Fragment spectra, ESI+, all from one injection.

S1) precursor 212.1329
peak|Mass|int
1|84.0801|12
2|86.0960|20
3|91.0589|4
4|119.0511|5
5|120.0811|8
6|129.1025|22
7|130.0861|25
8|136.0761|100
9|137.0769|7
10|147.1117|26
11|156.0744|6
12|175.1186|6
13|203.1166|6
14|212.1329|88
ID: No confident match or formula. Observed at 96 s.

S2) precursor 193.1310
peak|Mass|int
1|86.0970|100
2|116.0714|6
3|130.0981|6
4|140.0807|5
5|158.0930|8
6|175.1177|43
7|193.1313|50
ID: Low-mass fragments fit 116.0714 C5H10NO2+, 86.0970 C5H12N+. Observed at 96 s.

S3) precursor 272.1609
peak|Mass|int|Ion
1|84.0812|25|C5H10N+
2|86.0965|42|C5H12N+
3|102.0552|4|C4H8NO2+
4|113.0702|4|C5H9N2O+
5|116.0740|7|
6|127.0856|39|C6H11N2O+
7|129.1015|12|C6H13N2O+
8|130.0889|13|
9|143.1195|15|
10|147.1138|9|
11|154.0634|5|C11H8N+
12|155.0797|67|C7H11N2O2+
13|156.0792|11|C11H10N+
14|157.0672|6|
15|158.0921|6|C6H12N3O2+
16|164.0733|5|
17|169.1352|4|
18|173.0892|20|
19|175.0640|5|
20|175.1163|29|
21|177.0069|5|
22|187.1131|6|
23|197.1290|9|C10H17N2O2+ (loss of C2H5NO2)
24|209.1280|5|C11H17N2O2+ (loss of CH5NO2)
25|213.1603|5|C11H21N2O2+ (loss of CHNO2)
26|215.1398|34|C10H19N2O3+ (loss of C2H3NO)
27|226.1557|10|C11H20N3O2+ (loss of CH2O2)
28|228.1785|5|
29|232.1039|5|
30|254.1478|9|C12H20N3O3+ (loss of H2O)
31|255.1350|8|C12H19N2O4+ (loss of NH3)
32|257.1612|5|
33|263.1741|5|
34|264.1493|21|
35|265.1518|7|
36|272.1611|100|C12H22N3O4+ precursor
ID: C12H22N3O4+; most likely C12H21N3O4 as [M+H]+. No structure assigned. A better scan would help confirm this. (p = 0.78). Observed at 94 s.

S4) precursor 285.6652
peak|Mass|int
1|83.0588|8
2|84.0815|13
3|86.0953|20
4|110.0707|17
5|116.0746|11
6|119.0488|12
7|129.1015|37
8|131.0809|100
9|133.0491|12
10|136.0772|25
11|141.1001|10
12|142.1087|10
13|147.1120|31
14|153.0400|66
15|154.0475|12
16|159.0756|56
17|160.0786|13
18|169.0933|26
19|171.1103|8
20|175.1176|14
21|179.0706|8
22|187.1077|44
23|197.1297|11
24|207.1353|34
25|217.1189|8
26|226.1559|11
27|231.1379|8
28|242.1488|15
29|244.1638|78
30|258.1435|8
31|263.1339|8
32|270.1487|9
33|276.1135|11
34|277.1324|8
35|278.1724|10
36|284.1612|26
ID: Low-mass fragments fit 84.0815 C5H10N+. Observed at 93 s.

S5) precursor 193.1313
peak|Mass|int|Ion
1|86.0973|100|C5H12N+
2|87.1015|8|
3|115.0887|5|
4|116.0697|5|
5|129.1015|5|C6H13N2O+ (loss of C5H4)
6|158.0918|6|
7|175.1186|43|
8|193.1327|49|C11H17N2O+ precursor
ID: C11H17N2O+; most likely C11H16N2O as [M+H]+. No structure assigned. A better scan would help confirm this. (p = 0.70). Observed at 97 s.

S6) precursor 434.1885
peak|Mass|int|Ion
1|86.0971|3|C5H12N+
2|127.0874|4|C6H11N2O+
3|145.0499|2|
4|147.0755|1|C5H11N2O3+
5|147.1122|2|C6H15N2O2+
6|151.0875|1|
7|159.0573|3|C6H11N2OS+
8|169.0968|12|C8H13N2O2+
9|187.0717|1|C7H11N2O4+
10|201.0700|8|
11|227.1632|1|C13H23O3+
12|230.1316|2|C10H20N3OS+
13|232.1147|2|C14H18NS+
14|235.0561|1|
15|240.1689|2|C12H22N3O2+
16|244.0921|1|C10H18N3S2+
17|257.1934|3|
18|260.1394|1|
19|262.0981|1|
20|272.1393|4|
21|274.1413|1|
22|286.1444|1|
23|288.1219|1|
24|289.1650|2|
25|306.1280|2|
26|323.1563|4|C12H27N4O2S2+
27|324.1524|2|
28|333.1919|1|
29|347.1552|2|
30|374.1664|2|C15H28N5O2S2+ (loss of C2H4O2)
31|392.1741|5|C15H30N5O3S2+ (loss of C2H2O)
32|406.1964|2|
33|416.1803|4|C17H30N5O3S2+ (loss of H2O)
34|418.1566|1|C16H28N5O4S2+ (loss of CH4)
35|432.2062|6|
36|434.1877|100|C17H32N5O4S2+ precursor
ID: C17H32N5O4S2+; most likely C17H31N5O4S2 as [M+H]+. No structure assigned. A better scan would help confirm this. (p = 0.79). Observed at 94 s.

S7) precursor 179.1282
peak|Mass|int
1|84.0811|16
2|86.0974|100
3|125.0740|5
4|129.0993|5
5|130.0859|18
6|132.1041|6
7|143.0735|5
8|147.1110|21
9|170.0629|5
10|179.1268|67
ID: Low-mass fragments fit 86.0974 C5H12N+, 84.0811 C5H10N+. Observed at 92 s.

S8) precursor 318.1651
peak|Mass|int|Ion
1|84.0450|25|C4H6NO+
2|84.0811|19|C5H10N+
3|86.0963|40|C5H12N+
4|101.0719|13|C4H9N2O+
5|102.0545|18|C4H8NO2+
6|110.0700|24|C5H8N3+
7|118.0862|38|C5H12NO2+
8|120.0803|18|C8H10N+
9|129.1028|26|C6H13N2O+
10|130.0841|37|
11|136.0724|14|
12|141.1012|28|C7H13N2O+
13|143.0807|28|C6H11N2O2+
14|147.0764|16|C5H11N2O3+
15|147.1133|27|C6H15N2O2+
16|173.0899|30|C7H13N2O3+
17|173.1299|73|
18|175.1083|100|C7H15N2O3+
19|183.1100|13|
20|187.0892|47|
21|189.1229|18|C8H17N2O3+
22|197.1260|31|C10H17N2O2+
23|199.1380|23|
24|200.1010|16|C8H14N3O3+
25|201.0851|77|C8H13N2O4+
26|201.1215|68|C9H17N2O3+
27|203.1027|73|C8H15N2O4+
28|219.1256|14|
29|225.1248|24|
30|242.1473|15|C11H20N3O3+ (loss of C2H4O3)
31|246.1458|14|
32|279.1167|13|
33|299.1650|20|
34|300.1570|36|
35|316.1795|21|
36|318.1648|54|C13H24N3O6+ precursor
ID: C13H24N3O6+; most likely C13H23N3O6 as [M+H]+. No structure assigned. A better scan would help confirm this. (p = 0.93). Observed at 95 s.

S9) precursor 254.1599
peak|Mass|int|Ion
1|84.0803|4|C5H10N+
2|86.0978|7|
3|88.0403|3|C3H6NO2+
4|110.0712|4|C5H8N3+
5|120.0794|8|C8H10N+
6|124.0858|5|C6H10N3+
7|125.0712|10|C6H9N2O+
8|129.1012|5|C6H13N2O+
9|130.0870|4|C6H12NO2+
10|167.1164|8|C9H15N2O+ (loss of C2H5N3O)
11|170.0926|3|C7H12N3O2+ (loss of C4H8N2)
12|171.9894|3|
13|173.1211|4|
14|174.0211|2|
15|194.1281|4|C10H16N3O+ (loss of CH4N2O)
16|195.1126|61|C10H15N2O2+ (loss of CH5N3)
17|196.1156|8|
18|201.1194|3|
19|209.1248|3|
20|209.9759|3|
21|212.1362|3|
22|232.1190|3|
23|237.1345|5|C11H17N4O2+ (loss of NH3)
24|244.1449|3|
25|254.1599|100|C11H20N5O2+ precursor
ID: Tentatively Verpacamide A, NC(N)=NCCCC1NC(=O)C2CCCN2C1=O or a related isomer (C11H19N5O2, [M+H]+). Likely class: Carboxylic acids and derivatives. A better scan would help confirm this. (p = 0.62). Observed at 93 s.
Ranked candidates for C11H19N5O2 [M+H]+: 62% Verpacamide A, NC(N)=NCCCC1NC(=O)C2CCCN2C1=O; 38% other

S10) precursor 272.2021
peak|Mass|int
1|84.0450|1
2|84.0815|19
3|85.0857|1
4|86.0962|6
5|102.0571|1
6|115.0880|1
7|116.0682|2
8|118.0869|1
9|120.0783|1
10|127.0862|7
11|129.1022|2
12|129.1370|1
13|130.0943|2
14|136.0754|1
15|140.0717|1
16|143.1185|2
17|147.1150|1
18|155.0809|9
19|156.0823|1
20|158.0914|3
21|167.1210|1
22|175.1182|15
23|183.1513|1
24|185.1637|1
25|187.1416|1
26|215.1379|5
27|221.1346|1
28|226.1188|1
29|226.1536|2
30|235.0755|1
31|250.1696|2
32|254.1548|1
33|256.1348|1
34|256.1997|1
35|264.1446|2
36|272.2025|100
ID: Low-mass fragments fit 129.1370 C7H17N2+, 86.0962 C5H12N+, 84.0815 C5H10N+, 84.0450 C4H6NO+. Observed at 95 s.

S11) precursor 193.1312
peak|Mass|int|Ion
1|86.0968|100|C5H12N+
2|87.1001|4|
3|158.0908|6|
4|175.1192|36|
5|176.1213|6|
6|193.1315|56|C11H17N2O+ precursor
ID: C11H17N2O+; most likely C11H16N2O as [M+H]+. No structure assigned. A better scan would help confirm this. (p = 0.70). Observed at 98 s.

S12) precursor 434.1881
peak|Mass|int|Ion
1|84.0818|3|C5H10N+
2|86.0974|4|C5H12N+
3|102.0548|1|C4H8NO2+
4|127.0854|3|C6H11N2O+
5|129.1034|4|
6|130.0890|2|
7|144.0629|2|
8|159.0599|3|
9|169.0970|13|C8H13N2O2+
10|171.0722|1|
11|183.1147|2|C14H15+
12|186.0795|2|C6H12N5S+
13|187.0822|2|C6H11N4O3+
14|189.0883|2|
15|201.0688|7|
16|204.0830|3|C12H14NS+
17|216.0979|2|C8H14N3O4+
18|221.1112|2|
19|240.1680|3|C12H22N3O2+
20|244.0877|2|C5H18N5O2S2+
21|257.1967|3|C12H25N4O2+
22|272.1114|2|
23|272.1451|2|
24|281.1386|1|
25|289.1676|2|C12H25N4O2S+
26|306.1305|3|C12H24N3O2S2+
27|323.1543|5|
28|374.1602|3|
29|392.1667|3|C16H30N3O4S2+ (loss of CH2N2)
30|393.1811|3|
31|416.1826|3|
32|417.1745|2|
33|431.7196|3|
34|432.2145|6|
35|432.2790|2|
36|434.1861|100|C17H32N5O4S2+ precursor
ID: C17H32N5O4S2+; most likely C17H31N5O4S2 as [M+H]+. No structure assigned. A better scan would help confirm this. (p = 0.81). Observed at 94 s.

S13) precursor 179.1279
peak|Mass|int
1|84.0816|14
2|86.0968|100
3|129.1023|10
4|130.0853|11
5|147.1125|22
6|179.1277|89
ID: Tentative formulas, best first: C9H15N4+ (36% of fragment height). Low-mass fragments fit 86.0968 C5H12N+, 84.0816 C5H10N+. Observed at 93 s.

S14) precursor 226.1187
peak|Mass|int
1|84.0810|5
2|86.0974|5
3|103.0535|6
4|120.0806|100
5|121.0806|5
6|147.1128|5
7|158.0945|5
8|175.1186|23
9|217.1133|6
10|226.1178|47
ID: Tentative formulas, best first: C8H21NO4P+ (70% of fragment height). Low-mass fragments fit 120.0806 C8H10N+, 86.0974 C5H12N+. Observed at 96 s.

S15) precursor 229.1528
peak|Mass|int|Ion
1|84.0449|3|C4H6NO+
2|84.0815|9|C5H10N+
3|86.0979|24|
4|110.0720|7|
5|116.0726|4|
6|120.0794|3|C8H10N+
7|121.0812|1|
8|129.1023|17|C6H13N2O+
9|130.0878|5|
10|130.1076|3|
11|141.1019|3|C7H13N2O+ (loss of C4H8O2)
12|142.1215|1|C8H16NO+ (loss of C3H5NO2)
13|144.1237|1|
14|145.0588|1|C5H9N2O3+ (loss of C6H12)
15|147.1134|7|C6H15N2O2+ (loss of C5H6O)
16|157.1305|1|
17|158.0943|1|
18|175.1183|4|
19|183.1445|3|
20|187.1047|2|
21|198.1216|1|
22|200.1356|2|
23|212.1187|3|
24|213.1184|2|
25|215.1046|2|
26|218.1525|3|
27|219.1523|1|
28|222.1501|2|
29|229.1535|100|C11H21N2O3+ precursor
ID: C11H21N2O3+; most likely C11H20N2O3 as [M+H]+. No structure assigned. Likely class: Carboxylic acids and derivatives. A better scan would help confirm this. (p = 0.77). Observed at 97 s.

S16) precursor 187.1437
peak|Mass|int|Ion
1|84.0807|14|C5H10N+
2|86.0968|100|C5H12N+
3|87.0988|9|
4|100.0755|14|C5H10NO+ (loss of C4H9NO)
5|101.1133|5|
6|104.0524|6|
7|116.9850|5|
8|129.0999|26|
9|130.0844|44|C6H12NO2+ (loss of C3H7N)
10|130.1064|5|
11|131.0961|5|
12|134.9910|6|
13|136.1109|4|
14|138.0518|4|
15|142.0894|6|
16|143.1174|8|C7H15N2O+ (loss of C2H4O)
17|144.0637|7|
18|146.9174|4|
19|147.1125|60|C6H15N2O2+ (loss of C3H4)
20|155.0618|4|
21|156.0834|5|
22|158.0082|4|
23|163.0165|7|
24|164.0235|5|
25|170.0860|12|
26|178.1211|5|
27|187.1437|90|C9H19N2O2+ precursor
ID: C9H19N2O2+; most likely C9H18N2O2 as [M+H]+. No structure assigned. A better scan would help confirm this. (p = 0.76). Observed at 97 s.

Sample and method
Source: Mus musculus
Acquired on: maXis
Preparation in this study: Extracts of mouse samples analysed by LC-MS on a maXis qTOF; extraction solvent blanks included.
Sample: genotype: wild type; model: MUP-uPA
Title: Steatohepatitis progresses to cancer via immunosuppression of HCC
